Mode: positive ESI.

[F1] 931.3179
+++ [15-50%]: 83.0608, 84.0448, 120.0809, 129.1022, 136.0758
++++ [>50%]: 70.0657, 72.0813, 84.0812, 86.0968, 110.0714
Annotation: Low-mass fragments fit 120.0809 C8H10N+, 110.0714 C5H8N3+, 86.0968 C5H12N+, 84.0812 C5H10N+, 84.0448 C4H6NO+, 83.0608 C4H7N2+, 72.0813 C4H10N+, 70.0657 C4H8N+. Eluted at 2.5 min.

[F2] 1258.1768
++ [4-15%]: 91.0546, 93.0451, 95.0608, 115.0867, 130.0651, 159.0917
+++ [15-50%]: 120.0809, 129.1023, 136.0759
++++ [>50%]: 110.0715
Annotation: Low-mass fragments fit 159.0917 C10H11N2+, 130.0651 C9H8N+, 120.0809 C8H10N+, 115.0867 C5H11N2O+, 110.0715 C5H8N3+, 95.0608 C5H7N2+, 93.0451 C5H5N2+, 91.0546 C7H7+. Eluted at 2.6 min.

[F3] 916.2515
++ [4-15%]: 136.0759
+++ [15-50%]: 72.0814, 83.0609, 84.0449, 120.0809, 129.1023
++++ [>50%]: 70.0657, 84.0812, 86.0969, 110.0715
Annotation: Low-mass fragments fit 120.0809 C8H10N+, 110.0715 C5H8N3+, 86.0969 C5H12N+, 84.0812 C5H10N+, 84.0449 C4H6NO+, 83.0609 C4H7N2+, 72.0814 C4H10N+, 70.0657 C4H8N+. Eluted at 2.6 min.

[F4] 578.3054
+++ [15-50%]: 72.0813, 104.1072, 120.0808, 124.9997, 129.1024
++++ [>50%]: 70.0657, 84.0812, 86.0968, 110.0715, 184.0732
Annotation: Formula candidates: C29H44N3O9+, score 0.17. Low-mass fragments fit 120.0808 C8H10N+, 110.0715 C5H8N3+, 104.1072 C5H14NO+, 86.0968 C5H12N+, 84.0812 C5H10N+, 72.0813 C4H10N+, 70.0657 C4H8N+. Eluted at 2.6 min.

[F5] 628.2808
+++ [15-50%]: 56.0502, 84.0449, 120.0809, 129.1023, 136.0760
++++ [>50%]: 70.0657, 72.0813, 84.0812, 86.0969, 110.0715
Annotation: Low-mass fragments fit 120.0809 C8H10N+, 110.0715 C5H8N3+, 86.0969 C5H12N+, 84.0812 C5H10N+, 84.0449 C4H6NO+, 72.0813 C4H10N+, 70.0657 C4H8N+, 56.0502 C3H6N+. Eluted at 2.6 min.

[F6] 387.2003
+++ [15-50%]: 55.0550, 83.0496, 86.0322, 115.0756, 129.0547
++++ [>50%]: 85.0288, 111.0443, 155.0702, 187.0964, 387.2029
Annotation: Formula candidates: C19H31O8+, score 0.82. Under C19H31O8+: fragments: 187.0964 C9H15O4+, 155.0702 C8H11O3+, 129.0547 C6H9O3+, 115.0756 C6H11O2+, 111.0443 C6H7O2+, 85.0288 C4H5O2+, 83.0496 C5H7O+, 55.0550 C4H7+. Eluted at 2.7 min.

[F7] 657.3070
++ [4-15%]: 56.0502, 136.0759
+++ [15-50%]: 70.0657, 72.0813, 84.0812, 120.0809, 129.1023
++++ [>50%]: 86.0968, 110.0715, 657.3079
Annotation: Low-mass fragments fit 120.0809 C8H10N+, 110.0715 C5H8N3+, 86.0968 C5H12N+, 84.0812 C5H10N+, 72.0813 C4H10N+, 70.0657 C4H8N+, 56.0502 C3H6N+. Eluted at 2.7 min.

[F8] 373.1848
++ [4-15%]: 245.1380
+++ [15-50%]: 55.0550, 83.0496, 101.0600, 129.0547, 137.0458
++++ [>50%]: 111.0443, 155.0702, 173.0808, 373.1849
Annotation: C18H29O8+; most likely C18H28O8 as [M+H]+. No structure assigned. (p = 0.84). Eluted at 2.7 min.
Chance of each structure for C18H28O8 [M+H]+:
- O=C1CCCCC(=O)OCCOC(=O)CCCCC(=O)OCCCCO1 (in silico) (12%)
- O=C1CCCCC(=O)OCCCCOC(=O)CCC(=O)OCCCCO1 (in silico) (3%)
- not listed (85%)
Assigned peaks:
- 373.1849: C18H29O8+ (precursor)
- 245.1380: C12H21O5+
- 173.0808: C8H13O4+
- 155.0702: C8H11O3+
- 137.0458: C4H9O5+
- 129.0547: C6H9O3+
- 111.0443: C6H7O2+
- 101.0600: C5H9O2+
- 83.0496: C5H7O+
- 55.0550: C4H7+

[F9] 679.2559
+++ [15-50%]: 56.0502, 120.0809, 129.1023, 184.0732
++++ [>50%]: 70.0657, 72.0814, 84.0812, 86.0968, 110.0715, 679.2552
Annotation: Low-mass fragments fit 120.0809 C8H10N+, 110.0715 C5H8N3+, 86.0968 C5H12N+, 84.0812 C5H10N+, 72.0814 C4H10N+, 70.0657 C4H8N+, 56.0502 C3H6N+. Eluted at 2.8 min.

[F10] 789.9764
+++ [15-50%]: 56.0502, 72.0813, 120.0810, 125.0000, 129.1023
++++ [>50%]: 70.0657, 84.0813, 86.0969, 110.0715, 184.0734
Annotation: Low-mass fragments fit 120.0810 C8H10N+, 110.0715 C5H8N3+, 86.0969 C5H12N+, 84.0813 C5H10N+, 72.0813 C4H10N+, 70.0657 C4H8N+, 56.0502 C3H6N+. Eluted at 2.9 min.

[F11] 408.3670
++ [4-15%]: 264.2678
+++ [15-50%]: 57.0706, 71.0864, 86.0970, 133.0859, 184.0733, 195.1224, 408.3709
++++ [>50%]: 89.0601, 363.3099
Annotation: Neutral losses: C2H7N to 363.3099. Low-mass fragments fit 89.0601 C4H9O2+, 86.0970 C5H12N+, 71.0864 C5H11+, 57.0706 C4H9+. Eluted at 3.1 min.

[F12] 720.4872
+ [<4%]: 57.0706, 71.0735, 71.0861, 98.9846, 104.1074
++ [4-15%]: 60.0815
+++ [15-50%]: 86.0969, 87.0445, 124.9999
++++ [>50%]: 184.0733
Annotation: Low-mass fragments fit 87.0445 C4H7O2+, 86.0969 C5H12N+, 60.0815 C3H10N+. Eluted at 3.1 min.

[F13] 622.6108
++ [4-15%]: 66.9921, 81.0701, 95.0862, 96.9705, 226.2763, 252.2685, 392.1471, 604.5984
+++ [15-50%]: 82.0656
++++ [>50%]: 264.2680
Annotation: A weak lead: Cer 40:1;O2, C40H79NO3, [M+H]+. (p = 0.53). Eluted at 5.1 min.
Assigned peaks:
- 264.2680: C18H34N+
- 252.2685: C17H34N+
- 95.0862: C7H11+
- 82.0656: C5H8N+
- 81.0701: C6H9+

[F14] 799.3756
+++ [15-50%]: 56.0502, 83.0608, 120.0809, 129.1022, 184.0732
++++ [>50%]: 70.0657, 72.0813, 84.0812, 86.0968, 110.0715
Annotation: Low-mass fragments fit 120.0809 C8H10N+, 110.0715 C5H8N3+, 86.0968 C5H12N+, 84.0812 C5H10N+, 83.0608 C4H7N2+, 72.0813 C4H10N+, 70.0657 C4H8N+, 56.0502 C3H6N+. Eluted at 5.7 min.

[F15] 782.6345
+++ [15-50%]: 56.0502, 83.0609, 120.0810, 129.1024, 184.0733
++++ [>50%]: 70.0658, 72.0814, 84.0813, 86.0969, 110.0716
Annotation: Low-mass fragments fit 120.0810 C8H10N+, 86.0969 C5H12N+, 84.0813 C5H10N+, 83.0609 C4H7N2+, 72.0814 C4H10N+, 70.0658 C4H8N+, 56.0502 C3H6N+. Eluted at 5.8 min.

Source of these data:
Organism: Golden Syrian hamster
Acquired on: Q Exactive Plus
Study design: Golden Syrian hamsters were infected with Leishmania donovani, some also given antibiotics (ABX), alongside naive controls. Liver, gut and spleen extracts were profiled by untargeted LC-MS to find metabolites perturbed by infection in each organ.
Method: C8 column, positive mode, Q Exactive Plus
Health: infected with Leishmania donovani
Treatment: antibiotics
Material: spleen
Title: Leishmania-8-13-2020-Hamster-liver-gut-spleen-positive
